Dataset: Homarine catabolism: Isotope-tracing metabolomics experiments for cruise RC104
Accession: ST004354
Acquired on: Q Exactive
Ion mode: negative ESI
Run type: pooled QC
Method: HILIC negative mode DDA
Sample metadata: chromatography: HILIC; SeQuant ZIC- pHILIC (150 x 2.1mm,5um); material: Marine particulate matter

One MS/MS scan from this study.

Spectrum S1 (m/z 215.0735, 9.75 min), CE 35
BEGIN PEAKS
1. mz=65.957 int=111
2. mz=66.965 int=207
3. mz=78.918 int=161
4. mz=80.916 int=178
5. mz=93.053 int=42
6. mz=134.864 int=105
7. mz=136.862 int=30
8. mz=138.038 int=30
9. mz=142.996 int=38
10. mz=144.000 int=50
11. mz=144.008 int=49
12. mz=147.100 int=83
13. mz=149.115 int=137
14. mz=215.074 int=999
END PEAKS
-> No annotation.
